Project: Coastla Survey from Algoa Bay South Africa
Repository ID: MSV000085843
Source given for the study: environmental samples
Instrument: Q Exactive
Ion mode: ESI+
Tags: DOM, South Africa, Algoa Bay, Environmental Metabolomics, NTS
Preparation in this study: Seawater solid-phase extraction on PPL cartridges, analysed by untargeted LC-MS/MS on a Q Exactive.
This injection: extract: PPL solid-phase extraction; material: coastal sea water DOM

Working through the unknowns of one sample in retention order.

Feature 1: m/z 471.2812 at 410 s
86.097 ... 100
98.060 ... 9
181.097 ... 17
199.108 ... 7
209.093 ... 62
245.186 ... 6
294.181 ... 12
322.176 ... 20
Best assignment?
Best ion formula, uncertain: C22H39N4O7+.
Peaks:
86.097 = C5H12N+
98.060 = C5H8NO+
181.097 = C9H13N2O2+
199.108 = C9H15N2O3+
209.093 = C10H13N2O3+
245.186 = C12H25N2O3+
322.176 = C16H24N3O4+ (loss of C6H15NO3)

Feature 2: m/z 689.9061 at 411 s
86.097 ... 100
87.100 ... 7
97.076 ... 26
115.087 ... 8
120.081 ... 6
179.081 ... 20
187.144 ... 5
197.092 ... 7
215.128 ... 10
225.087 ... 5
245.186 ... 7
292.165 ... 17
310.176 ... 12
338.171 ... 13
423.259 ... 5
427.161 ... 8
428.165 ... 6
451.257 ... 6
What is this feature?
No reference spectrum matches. Formula: undetermined. By mass alone: 120.081 C8H10N+, 115.087 C5H11N2O+, 97.076 C5H9N2+, 86.097 C5H12N+.

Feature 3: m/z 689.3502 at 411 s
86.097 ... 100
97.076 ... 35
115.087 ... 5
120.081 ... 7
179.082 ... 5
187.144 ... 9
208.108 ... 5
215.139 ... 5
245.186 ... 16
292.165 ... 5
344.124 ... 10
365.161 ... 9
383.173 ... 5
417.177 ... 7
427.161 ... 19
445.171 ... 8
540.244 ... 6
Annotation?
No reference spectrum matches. Formula: undetermined. By mass alone: 120.081 C8H10N+, 115.087 C5H11N2O+, 97.076 C5H9N2+, 86.097 C5H12N+.

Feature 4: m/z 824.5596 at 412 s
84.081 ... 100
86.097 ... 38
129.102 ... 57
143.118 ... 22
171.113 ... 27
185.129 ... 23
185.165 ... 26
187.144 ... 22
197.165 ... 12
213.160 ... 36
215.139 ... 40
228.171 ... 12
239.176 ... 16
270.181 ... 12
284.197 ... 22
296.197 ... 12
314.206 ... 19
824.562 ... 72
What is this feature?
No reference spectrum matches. Formula: undetermined. By mass alone: 171.113 C8H15N2O2+, 143.118 C7H15N2O+, 129.102 C6H13N2O+, 86.097 C5H12N+, 84.081 C5H10N+.

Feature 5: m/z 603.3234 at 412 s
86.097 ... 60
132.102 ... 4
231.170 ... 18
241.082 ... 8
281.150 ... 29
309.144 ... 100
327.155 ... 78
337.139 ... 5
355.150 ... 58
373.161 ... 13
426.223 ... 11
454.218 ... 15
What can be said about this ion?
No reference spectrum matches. Formula candidates: C27H47N4O11+ (98% of fragment height). By mass alone: 86.097 C5H12N+.

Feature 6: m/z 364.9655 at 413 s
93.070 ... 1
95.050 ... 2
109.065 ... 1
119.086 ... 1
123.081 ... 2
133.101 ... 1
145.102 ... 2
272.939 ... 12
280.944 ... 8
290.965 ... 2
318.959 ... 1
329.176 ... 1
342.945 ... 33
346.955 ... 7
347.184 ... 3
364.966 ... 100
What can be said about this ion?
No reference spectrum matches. Formula: undetermined. Losses from the precursor: H2O to 346.955. By mass alone: 123.081 C8H11O+, 95.050 C6H7O+.

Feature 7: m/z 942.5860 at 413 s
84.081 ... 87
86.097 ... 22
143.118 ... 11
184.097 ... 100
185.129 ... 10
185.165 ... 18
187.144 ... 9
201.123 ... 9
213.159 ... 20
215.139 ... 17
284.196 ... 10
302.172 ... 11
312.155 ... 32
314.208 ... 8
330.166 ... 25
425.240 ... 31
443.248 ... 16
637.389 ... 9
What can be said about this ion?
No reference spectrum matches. Formula: undetermined. By mass alone: 143.118 C7H15N2O+, 86.097 C5H12N+, 84.081 C5H10N+.

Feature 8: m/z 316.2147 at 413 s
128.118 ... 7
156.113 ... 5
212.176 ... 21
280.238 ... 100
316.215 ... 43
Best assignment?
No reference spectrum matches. Formula candidates: C16H31ClN3O+ (90% of fragment height). Losses from the precursor: HCl to 280.238. By mass alone: 128.118 C6H14N3+.

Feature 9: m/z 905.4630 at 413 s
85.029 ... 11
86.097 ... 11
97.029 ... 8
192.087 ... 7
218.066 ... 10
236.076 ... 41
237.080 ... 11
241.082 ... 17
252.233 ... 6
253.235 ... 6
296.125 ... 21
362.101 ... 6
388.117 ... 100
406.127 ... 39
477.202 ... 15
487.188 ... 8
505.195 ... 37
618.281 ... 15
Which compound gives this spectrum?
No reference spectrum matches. Formula: undetermined. By mass alone: 97.029 C5H5O2+, 86.097 C5H12N+, 85.029 C4H5O2+.

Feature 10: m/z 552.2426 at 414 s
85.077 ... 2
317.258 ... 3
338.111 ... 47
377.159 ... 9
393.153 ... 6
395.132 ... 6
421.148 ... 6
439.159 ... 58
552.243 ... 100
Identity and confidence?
Best ion formula, uncertain: C26H35N5NaO7+.
Peaks:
85.077 = C4H9N2+
393.153 = C19H22N4NaO4+ (loss of C7H13NO3)
395.132 = C18H20N4NaO5+ (loss of C8H15NO2)
421.148 = C20H22N4NaO5+ (loss of C6H13NO2)
439.159 = C20H24N4NaO6+ (loss of C6H11NO)
552.243 = precursor

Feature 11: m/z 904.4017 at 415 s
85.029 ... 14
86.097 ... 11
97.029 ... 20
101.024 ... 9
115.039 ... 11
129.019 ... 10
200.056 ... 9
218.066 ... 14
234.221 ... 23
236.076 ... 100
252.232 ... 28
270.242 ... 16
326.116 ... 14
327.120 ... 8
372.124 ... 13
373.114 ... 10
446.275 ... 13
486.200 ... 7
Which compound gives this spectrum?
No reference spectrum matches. Formula: undetermined. By mass alone: 129.019 C5H5O4+, 115.039 C5H7O3+, 101.024 C4H5O3+, 97.029 C5H5O2+, 86.097 C5H12N+, 85.029 C4H5O2+.

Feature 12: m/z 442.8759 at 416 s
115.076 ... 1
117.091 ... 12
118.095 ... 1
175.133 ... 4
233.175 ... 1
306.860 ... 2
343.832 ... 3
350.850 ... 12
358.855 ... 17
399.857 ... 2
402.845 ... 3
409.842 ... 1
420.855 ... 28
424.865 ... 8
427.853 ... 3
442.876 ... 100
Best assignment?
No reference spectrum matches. Formula: undetermined. By mass alone: 117.091 C6H13O2+, 115.076 C6H11O2+.

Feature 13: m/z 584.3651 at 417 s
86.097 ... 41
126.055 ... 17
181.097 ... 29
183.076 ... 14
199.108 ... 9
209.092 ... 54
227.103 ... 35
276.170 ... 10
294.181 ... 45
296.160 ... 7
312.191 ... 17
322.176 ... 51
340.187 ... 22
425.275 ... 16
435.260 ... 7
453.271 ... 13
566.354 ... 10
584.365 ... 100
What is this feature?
C28H50N5O8+; most likely C28H49N5O8 as [M+H]+. No structure assigned.
Peaks:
86.097 = C5H12N+
126.055 = C6H8NO2+
181.097 = C9H13N2O2+
183.076 = C8H11N2O3+
199.108 = C9H15N2O3+
209.092 = C10H13N2O3+
227.103 = C10H15N2O4+
276.170 = C15H22N3O2+
294.181 = C15H24N3O3+
312.191 = C15H26N3O4+
322.176 = C16H24N3O4+
340.187 = C16H26N3O5+
425.275 = C21H37N4O5+ (loss of C7H13NO3)
435.260 = C22H35N4O5+ (loss of C6H15NO3)
453.271 = C22H37N4O6+ (loss of C6H13NO2)
584.365 = precursor

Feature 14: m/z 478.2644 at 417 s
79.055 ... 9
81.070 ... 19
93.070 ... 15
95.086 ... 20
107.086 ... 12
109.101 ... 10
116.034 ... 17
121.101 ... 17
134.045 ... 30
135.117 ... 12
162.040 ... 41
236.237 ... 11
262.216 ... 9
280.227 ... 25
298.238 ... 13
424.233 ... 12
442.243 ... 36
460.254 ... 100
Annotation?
Best ion formula, uncertain: C22H40NO10+. The call may need more than this one scan.
Peaks:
79.055 = C6H7+
81.070 = C6H9+
93.070 = C7H9+
95.086 = C7H11+
107.086 = C8H11+
109.101 = C8H13+
121.101 = C9H13+
135.117 = C10H15+
162.040 = C5H8NO5+
236.237 = C16H30N+
262.216 = C17H28NO+
280.227 = C17H30NO2+ (loss of C5H10O8)
298.238 = C17H32NO3+ (loss of C5H8O7)
424.233 = C22H34NO7+ (loss of 3 H2O)
442.243 = C22H36NO8+ (loss of 2 H2O)
460.254 = C22H38NO9+ (loss of H2O)

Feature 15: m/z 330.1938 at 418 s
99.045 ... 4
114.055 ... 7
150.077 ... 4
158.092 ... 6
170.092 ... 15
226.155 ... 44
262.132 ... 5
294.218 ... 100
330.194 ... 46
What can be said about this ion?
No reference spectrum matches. Formula candidates: C16H29ClN3O2+ (90% of fragment height). Losses from the precursor: HCl to 294.218. By mass alone: 170.092 C7H12N3O2+, 158.092 C6H12N3O2+, 114.055 C5H8NO2+.

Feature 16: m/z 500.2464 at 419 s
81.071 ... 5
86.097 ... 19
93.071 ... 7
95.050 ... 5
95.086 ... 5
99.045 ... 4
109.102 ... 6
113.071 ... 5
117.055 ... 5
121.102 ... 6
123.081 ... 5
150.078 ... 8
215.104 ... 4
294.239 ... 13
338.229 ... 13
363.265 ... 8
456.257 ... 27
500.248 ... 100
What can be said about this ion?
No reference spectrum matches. Formula: undetermined. Losses from the precursor: CO2 to 456.257. By mass alone: 150.078 C6H8N5+, 123.081 C8H11O+, 121.102 C9H13+, 117.055 C5H9O3+, 113.071 C5H9N2O+, 109.102 C8H13+, 99.045 C5H7O2+, 95.086 C7H11+, 95.050 C6H7O+, 93.071 C7H9+, 86.097 C5H12N+.

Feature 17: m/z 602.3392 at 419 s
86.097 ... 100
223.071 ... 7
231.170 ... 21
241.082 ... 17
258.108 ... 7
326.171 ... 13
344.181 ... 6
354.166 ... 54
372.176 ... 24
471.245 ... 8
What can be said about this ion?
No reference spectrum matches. Formula: undetermined. By mass alone: 86.097 C5H12N+.

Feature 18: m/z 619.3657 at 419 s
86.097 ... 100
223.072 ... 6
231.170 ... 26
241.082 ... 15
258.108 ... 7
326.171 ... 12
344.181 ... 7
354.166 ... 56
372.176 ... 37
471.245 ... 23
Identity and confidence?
Best ion formula, uncertain: C27H51N6O10+.
Peaks:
86.097 = C5H12N+
223.072 = C10H11N2O4+
231.170 = C11H23N2O3+
241.082 = C10H13N2O5+
258.108 = C10H16N3O5+
326.171 = C15H24N3O5+
354.166 = C16H24N3O6+
372.176 = C16H26N3O7+
471.245 = C21H35N4O8+ (loss of C6H16N2O2)

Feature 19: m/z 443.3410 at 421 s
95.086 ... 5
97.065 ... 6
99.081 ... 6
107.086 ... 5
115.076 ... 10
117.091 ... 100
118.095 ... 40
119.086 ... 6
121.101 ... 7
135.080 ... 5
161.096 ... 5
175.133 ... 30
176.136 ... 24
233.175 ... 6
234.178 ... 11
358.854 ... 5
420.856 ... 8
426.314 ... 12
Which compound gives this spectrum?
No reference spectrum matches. Formula: undetermined. By mass alone: 121.101 C9H13+, 119.086 C9H11+, 117.091 C6H13O2+, 115.076 C6H11O2+, 107.086 C8H11+, 99.081 C6H11O+, 97.065 C6H9O+, 95.086 C7H11+.

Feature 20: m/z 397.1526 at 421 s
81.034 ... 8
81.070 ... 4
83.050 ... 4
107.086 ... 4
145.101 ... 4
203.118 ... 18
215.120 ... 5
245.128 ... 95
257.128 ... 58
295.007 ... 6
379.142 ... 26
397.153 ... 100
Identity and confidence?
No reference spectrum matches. Formula candidates: C19H26ClN2O5+ (93% of fragment height). Losses from the precursor: H2O to 379.142. By mass alone: 81.034 C5H5O+.

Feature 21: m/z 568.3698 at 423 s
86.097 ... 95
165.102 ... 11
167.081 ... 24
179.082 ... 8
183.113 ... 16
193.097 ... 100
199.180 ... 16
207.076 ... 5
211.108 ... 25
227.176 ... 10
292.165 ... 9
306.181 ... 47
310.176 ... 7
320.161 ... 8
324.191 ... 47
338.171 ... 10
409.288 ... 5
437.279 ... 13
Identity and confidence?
Best ion formula, uncertain: C28H50N5O7+.
Peaks:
86.097 = C5H12N+
165.102 = C9H13N2O+
167.081 = C8H11N2O2+
179.082 = C9H11N2O2+
183.113 = C9H15N2O2+
193.097 = C10H13N2O2+
199.180 = C11H23N2O+
207.076 = C10H11N2O3+
211.108 = C10H15N2O3+
227.176 = C12H23N2O2+
306.181 = C16H24N3O3+
310.176 = C15H24N3O4+
320.161 = C16H22N3O4+
324.191 = C16H26N3O4+
338.171 = C16H24N3O5+

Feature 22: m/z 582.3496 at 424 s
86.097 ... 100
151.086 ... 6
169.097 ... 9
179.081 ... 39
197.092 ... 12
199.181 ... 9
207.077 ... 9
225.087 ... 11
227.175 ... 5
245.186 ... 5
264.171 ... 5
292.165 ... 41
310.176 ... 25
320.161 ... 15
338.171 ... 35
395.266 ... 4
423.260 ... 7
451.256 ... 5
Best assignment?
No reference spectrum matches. Formula: undetermined. By mass alone: 86.097 C5H12N+.

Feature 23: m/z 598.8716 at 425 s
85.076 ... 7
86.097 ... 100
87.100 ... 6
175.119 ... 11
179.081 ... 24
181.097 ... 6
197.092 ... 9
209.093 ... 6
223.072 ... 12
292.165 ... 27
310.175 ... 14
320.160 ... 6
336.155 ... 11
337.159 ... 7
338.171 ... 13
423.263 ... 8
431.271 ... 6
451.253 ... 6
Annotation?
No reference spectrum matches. Formula: undetermined. By mass alone: 86.097 C5H12N+, 85.076 C4H9N2+.

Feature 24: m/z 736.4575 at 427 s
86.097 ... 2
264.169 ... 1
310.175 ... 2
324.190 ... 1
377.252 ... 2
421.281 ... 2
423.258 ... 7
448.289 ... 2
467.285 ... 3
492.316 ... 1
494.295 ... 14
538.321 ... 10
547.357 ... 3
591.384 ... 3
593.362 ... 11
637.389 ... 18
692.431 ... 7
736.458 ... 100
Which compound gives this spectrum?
Best ion formula, uncertain: C34H63N7NaO9+.
Peaks:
86.097 = C5H12N+
264.169 = C12H23N3NaO2+
310.175 = C13H25N3NaO4+
324.190 = C14H27N3NaO4+
547.357 = C25H52N2NaO9+ (loss of C9H11N5)
591.384 = C28H52N6NaO6+ (loss of C6H11NO3)
637.389 = C29H54N6NaO8+ (loss of C5H9NO)
692.431 = C32H59N7NaO8+ (loss of C2H4O)
736.458 = precursor

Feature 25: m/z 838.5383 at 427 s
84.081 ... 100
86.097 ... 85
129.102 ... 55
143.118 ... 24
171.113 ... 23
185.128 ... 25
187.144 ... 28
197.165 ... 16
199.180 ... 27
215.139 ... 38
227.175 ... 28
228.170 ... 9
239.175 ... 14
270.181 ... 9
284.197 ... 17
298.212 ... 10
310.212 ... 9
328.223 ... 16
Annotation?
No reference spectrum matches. Formula: undetermined. By mass alone: 143.118 C7H15N2O+, 129.102 C6H13N2O+, 86.097 C5H12N+, 84.081 C5H10N+.
